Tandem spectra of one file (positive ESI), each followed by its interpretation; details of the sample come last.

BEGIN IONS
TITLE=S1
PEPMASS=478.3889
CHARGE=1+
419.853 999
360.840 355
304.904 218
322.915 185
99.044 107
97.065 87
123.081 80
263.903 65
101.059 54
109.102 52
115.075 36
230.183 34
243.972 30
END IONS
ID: Tentative composition C29H52NO4+. A better scan would help confirm this. Some main peaks are unassigned, so the spectrum may be mixed. RT 33.3 min.

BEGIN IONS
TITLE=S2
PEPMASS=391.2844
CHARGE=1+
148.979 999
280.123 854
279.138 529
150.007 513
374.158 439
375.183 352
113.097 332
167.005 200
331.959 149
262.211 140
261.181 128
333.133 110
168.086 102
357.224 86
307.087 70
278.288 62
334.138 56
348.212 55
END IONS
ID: Tentative composition C24H39O4+. Some main peaks are unassigned, so the spectrum may be mixed. RT 33.3 min.

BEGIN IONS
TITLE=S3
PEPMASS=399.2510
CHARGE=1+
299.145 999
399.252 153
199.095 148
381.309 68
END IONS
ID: The ion is C18H40O7P+. A better scan would help confirm this. Some main peaks are unassigned, so the spectrum may be mixed. RT 33.4 min.

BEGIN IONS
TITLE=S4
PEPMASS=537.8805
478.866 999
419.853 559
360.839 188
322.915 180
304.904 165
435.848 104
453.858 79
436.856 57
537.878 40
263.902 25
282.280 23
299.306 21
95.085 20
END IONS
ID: Reads as inorganic or metal-containing ion. RT 33.4 min.

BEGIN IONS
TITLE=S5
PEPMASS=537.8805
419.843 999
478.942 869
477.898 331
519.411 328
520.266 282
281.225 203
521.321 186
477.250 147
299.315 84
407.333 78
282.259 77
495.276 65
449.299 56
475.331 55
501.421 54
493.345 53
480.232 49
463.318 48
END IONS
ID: Reads as inorganic or metal-containing ion. A better scan would help confirm this. RT 33.4 min.

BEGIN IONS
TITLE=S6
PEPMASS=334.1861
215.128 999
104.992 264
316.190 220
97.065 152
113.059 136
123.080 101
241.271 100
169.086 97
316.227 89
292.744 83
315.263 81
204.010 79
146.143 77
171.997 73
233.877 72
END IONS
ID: Low-mass fragments fit 97.065 C6H9O+. Ranked ion formulas (unconfirmed): C15H28NO7+, score 0.29. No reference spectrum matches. RT 33.4 min.

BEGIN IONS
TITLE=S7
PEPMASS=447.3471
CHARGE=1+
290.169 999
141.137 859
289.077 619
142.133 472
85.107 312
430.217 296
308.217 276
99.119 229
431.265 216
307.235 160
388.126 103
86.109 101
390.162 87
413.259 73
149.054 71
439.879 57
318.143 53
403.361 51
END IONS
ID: Tentative composition C28H47O4+. A better scan would help confirm this. Some main peaks are unassigned, so the spectrum may be mixed. RT 33.5 min.

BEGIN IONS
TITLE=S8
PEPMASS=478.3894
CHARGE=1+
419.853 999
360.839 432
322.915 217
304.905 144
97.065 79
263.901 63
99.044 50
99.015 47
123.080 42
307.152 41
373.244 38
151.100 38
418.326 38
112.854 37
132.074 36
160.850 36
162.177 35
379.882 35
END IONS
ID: Tentative composition C29H52NO4+. A better scan would help confirm this. Some main peaks are unassigned, so the spectrum may be mixed. RT 33.5 min.

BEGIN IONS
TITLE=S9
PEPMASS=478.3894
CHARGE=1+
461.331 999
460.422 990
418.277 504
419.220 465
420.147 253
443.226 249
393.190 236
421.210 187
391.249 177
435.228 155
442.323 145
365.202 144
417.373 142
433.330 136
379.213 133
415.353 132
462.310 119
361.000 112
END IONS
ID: Mass differences fit C2H7N to 433.330. Tentative composition C29H52NO4+. RT 33.5 min.

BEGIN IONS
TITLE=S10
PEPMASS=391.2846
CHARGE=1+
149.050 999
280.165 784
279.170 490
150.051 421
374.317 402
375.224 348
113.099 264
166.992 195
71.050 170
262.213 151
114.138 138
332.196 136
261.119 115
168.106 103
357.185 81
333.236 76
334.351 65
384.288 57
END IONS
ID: Tentative composition C24H39O4+. Some main peaks are unassigned, so the spectrum may be mixed. RT 33.6 min.

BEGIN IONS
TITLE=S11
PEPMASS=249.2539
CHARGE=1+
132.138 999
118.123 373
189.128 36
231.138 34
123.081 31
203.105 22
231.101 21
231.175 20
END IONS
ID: Low-mass fragments fit 132.138 C7H18NO+, 118.123 C6H16NO+. No formula scored well. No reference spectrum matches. RT 33.6 min.

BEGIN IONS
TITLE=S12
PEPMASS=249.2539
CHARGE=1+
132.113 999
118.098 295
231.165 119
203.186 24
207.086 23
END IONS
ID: No formula scored well. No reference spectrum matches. RT 33.6 min.

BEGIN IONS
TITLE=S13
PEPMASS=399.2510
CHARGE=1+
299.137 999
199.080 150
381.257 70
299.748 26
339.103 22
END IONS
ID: The ion is C18H40O7P+. A better scan would help confirm this. Some main peaks are unassigned, so the spectrum may be mixed. RT 33.6 min.

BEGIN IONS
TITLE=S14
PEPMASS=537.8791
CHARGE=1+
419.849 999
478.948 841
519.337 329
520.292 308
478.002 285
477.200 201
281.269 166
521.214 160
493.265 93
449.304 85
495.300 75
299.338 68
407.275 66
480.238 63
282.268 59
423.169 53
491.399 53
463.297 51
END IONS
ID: Reads as inorganic or metal-containing ion. A better scan would help confirm this. RT 33.7 min.

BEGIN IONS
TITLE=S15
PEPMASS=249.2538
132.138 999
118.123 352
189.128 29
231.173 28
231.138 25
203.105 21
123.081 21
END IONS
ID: Low-mass fragments fit 132.138 C7H18NO+, 118.123 C6H16NO+. No formula scored well. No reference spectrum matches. RT 33.7 min.

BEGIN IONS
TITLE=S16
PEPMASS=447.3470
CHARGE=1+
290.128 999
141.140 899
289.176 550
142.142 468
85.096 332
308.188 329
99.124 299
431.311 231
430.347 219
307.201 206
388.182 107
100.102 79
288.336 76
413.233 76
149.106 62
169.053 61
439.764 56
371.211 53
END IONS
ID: The ion is C28H47O4+. A better scan would help confirm this. Some main peaks are unassigned, so the spectrum may be mixed. RT 33.8 min.

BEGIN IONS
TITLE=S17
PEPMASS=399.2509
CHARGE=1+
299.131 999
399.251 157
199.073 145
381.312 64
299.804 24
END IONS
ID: The ion is C18H40O7P+. A better scan would help confirm this. Some main peaks are unassigned, so the spectrum may be mixed. RT 33.8 min.

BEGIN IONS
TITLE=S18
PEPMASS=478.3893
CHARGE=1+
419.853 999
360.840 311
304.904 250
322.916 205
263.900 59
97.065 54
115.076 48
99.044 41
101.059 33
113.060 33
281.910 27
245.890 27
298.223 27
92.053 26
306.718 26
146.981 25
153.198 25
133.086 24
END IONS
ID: Tentative composition C29H52NO4+. A better scan would help confirm this. Some main peaks are unassigned, so the spectrum may be mixed. RT 33.8 min.

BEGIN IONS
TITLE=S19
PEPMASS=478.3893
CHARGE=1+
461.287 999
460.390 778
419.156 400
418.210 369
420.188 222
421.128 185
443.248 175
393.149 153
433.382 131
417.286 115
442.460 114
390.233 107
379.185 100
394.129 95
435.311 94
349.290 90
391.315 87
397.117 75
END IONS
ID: Tentative composition C29H52NO4+. RT 33.8 min.

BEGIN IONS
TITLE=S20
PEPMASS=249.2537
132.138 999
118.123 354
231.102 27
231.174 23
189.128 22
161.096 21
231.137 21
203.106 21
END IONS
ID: Low-mass fragments fit 132.138 C7H18NO+, 118.123 C6H16NO+. No formula scored well. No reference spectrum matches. RT 33.9 min.

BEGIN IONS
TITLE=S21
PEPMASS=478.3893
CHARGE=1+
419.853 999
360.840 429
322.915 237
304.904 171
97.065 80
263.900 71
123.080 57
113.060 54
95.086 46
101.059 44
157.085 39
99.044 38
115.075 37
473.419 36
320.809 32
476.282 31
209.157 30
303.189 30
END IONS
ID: Tentative composition C29H52NO4+. A better scan would help confirm this. Some main peaks are unassigned, so the spectrum may be mixed. RT 33.9 min.

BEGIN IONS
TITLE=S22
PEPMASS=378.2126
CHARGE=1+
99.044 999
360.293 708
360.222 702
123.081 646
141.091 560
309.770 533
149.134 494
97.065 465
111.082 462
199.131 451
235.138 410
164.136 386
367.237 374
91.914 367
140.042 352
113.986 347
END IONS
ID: Tentative composition C17H32NO8+. The call may need more than this one scan. RT 33.9 min.

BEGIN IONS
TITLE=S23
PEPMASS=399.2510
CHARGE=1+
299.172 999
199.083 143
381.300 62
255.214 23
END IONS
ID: The ion is C18H40O7P+. A better scan would help confirm this. Some main peaks are unassigned, so the spectrum may be mixed. RT 34.0 min.

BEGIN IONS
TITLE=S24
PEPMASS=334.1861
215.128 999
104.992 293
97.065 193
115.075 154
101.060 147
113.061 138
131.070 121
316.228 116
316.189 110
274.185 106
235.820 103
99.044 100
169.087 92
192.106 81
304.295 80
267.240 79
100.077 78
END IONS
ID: Tentative composition C15H28NO7+. The call may need more than this one scan. RT 34.0 min.

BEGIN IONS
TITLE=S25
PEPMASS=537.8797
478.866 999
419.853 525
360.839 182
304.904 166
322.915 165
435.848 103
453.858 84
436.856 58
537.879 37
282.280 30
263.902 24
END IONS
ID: Reads as inorganic or metal-containing ion. RT 34.0 min.

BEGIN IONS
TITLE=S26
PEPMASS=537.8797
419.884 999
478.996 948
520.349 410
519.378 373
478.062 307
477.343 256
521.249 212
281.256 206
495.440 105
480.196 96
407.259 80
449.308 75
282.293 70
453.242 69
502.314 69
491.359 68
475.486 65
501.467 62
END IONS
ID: Reads as inorganic or metal-containing ion. A better scan would help confirm this. RT 34.0 min.

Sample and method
Acquired on: LTQ Velos ETD
Study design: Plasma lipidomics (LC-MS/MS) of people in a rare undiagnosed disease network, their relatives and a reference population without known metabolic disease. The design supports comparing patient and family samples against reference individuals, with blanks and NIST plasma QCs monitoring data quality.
Method: LC-MS/MS lipidomics positive mode
Run type: pooled QC
Title: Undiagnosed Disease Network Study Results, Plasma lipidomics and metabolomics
